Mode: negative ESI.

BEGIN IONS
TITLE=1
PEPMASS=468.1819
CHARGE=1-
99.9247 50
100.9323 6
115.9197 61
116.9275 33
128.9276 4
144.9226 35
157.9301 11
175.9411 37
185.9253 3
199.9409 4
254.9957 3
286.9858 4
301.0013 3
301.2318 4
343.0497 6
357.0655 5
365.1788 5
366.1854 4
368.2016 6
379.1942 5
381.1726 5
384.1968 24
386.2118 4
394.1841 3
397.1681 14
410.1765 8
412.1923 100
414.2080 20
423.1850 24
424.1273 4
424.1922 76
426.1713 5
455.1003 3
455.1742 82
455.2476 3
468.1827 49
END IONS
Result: Precursor loses CO2 to 424.1922. Candidate ion formulas, none certain: C29H26NO5- 0.69. Top candidate: [M-H]- of C29H27NO5. Under C29H26NO5-: main product ions: 426.1713 C27H24NO4-, 424.1922 C28H26NO3-, 412.1923 C27H26NO3-, 410.1765 C27H24NO3-, 384.1968 C26H26NO2-, 368.2016 C26H26NO-. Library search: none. Retention time: 260 s. Energy setting: 25.

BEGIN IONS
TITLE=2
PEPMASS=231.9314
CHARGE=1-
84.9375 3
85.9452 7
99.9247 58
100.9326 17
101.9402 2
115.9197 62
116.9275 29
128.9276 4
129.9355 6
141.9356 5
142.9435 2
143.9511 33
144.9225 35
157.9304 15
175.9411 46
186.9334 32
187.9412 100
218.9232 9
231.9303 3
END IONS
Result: Likely inorganic or metal-containing ion. (p = 0.80). Retention time: 262 s. Energy setting: 25.

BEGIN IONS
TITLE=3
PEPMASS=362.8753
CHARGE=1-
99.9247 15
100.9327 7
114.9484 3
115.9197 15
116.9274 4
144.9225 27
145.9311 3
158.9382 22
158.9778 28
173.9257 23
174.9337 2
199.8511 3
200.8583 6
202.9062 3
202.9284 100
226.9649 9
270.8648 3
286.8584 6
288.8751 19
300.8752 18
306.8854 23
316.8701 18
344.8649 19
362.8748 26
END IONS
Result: Likely inorganic or metal-containing ion. (p = 0.80). Retention time: 262 s. Energy setting: 25.

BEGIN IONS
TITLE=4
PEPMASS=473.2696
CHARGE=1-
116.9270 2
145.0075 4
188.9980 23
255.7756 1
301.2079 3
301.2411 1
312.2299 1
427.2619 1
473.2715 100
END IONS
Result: Candidate ion formulas, none certain: C23H41N2O6S- 0.71. Under C23H41N2O6S-: peaks explained: 188.9980 C5H5N2O4S-, 145.0075 C4H5N2O2S-. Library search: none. Retention time: 263 s. Energy setting: 25.

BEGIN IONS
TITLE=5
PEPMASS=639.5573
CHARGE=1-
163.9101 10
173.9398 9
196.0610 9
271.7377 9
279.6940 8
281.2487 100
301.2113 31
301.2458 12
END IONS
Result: Tentative composition C39H75O6-. Retention time: 263 s. Energy setting: 25.
Fragment ions: 281.2487: C18H33O2-

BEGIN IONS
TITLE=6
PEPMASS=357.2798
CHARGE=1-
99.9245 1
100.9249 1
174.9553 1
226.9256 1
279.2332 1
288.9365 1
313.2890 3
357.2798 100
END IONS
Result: A weak lead: FA 24:5, C24H38O2, [M-H]-. Retention time: 264 s. Energy setting: 25.

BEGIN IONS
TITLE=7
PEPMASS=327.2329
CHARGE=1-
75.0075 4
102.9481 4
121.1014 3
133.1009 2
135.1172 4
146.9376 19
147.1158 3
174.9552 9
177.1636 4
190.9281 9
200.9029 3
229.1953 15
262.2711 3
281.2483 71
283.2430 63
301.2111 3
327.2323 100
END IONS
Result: Composition C22H31O2-; not identified further. May be an in-source fragment. Retention time: 264 s. Energy setting: 25.

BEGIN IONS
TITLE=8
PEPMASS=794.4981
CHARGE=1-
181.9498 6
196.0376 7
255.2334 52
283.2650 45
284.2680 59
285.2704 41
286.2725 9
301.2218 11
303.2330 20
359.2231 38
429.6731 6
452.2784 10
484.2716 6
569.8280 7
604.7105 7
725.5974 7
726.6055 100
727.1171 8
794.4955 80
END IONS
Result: Tentative composition C43H73NO10P-. Retention time: 265 s. Energy setting: 25.

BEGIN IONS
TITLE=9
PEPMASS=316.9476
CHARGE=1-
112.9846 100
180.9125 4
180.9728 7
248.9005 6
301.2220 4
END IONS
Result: Likely inorganic or metal-containing ion. (p = 0.80). Retention time: 274 s. Energy setting: 25.

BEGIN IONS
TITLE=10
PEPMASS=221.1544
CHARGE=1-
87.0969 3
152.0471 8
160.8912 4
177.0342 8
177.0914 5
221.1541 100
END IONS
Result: Composition C14H21O2-; not identified further. May be an in-source fragment. Retention time: 279 s. Energy setting: 25.

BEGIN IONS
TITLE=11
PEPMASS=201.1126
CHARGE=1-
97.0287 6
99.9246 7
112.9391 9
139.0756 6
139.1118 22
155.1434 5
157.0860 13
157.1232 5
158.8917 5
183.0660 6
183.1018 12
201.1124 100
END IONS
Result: Tentative composition C10H17O4-. A better scan would help confirm this. (p = 0.90) The spectrum may be mixed. Retention time: 281 s. Energy setting: 25.
Fragment ions: 97.0287: C5H5O2- | 139.0756: C8H11O2- (loss of C2H6O2) | 139.1118: C9H15O- (loss of CH2O3) | 157.0860: C8H13O3- (loss of C2H4O) | 157.1232: C9H17O2- (loss of CO2) | 183.1018: C10H15O3- (loss of H2O) | 201.1124: precursor

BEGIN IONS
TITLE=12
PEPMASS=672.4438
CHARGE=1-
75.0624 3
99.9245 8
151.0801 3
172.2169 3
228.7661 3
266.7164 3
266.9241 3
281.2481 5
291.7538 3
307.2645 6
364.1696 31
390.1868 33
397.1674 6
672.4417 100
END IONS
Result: Candidate ion formulas, none certain: C46H58NO3- 0.31. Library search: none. Retention time: 282 s. Energy setting: 25.

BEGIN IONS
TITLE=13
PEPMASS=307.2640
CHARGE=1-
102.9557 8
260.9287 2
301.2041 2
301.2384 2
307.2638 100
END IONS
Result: Tentative composition C20H35O2-. A better scan would help confirm this. Retention time: 282 s. Energy setting: 25.

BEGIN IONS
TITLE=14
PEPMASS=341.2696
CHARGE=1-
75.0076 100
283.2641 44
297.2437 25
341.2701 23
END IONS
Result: Composition C20H37O4-; not identified further. A better scan would help confirm this. Retention time: 282 s. Energy setting: 25.

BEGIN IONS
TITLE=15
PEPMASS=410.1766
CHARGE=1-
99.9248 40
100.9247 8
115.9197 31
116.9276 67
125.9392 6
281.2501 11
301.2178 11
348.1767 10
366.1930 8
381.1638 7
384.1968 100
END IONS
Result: Likely iron adduct ion: FeC17H37NO4Cl-. (p = 0.70). Retention time: 283 s. Energy setting: 25.

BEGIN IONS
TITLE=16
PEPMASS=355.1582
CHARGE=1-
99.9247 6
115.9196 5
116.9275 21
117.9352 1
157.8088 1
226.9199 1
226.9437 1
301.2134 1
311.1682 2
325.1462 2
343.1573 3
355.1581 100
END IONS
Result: Likely iron adduct ion: FeC17H31O4-. (p = 0.54). Retention time: 284 s. Energy setting: 25.

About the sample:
Sample origin: Mus musculus
MS platform: Thermo Q Exactive Plus Orbitrap
Method: negative mode, reversed phase C18
Treatment: 24 h fasting, no NAC
Material: liver
Genotype: wild type
This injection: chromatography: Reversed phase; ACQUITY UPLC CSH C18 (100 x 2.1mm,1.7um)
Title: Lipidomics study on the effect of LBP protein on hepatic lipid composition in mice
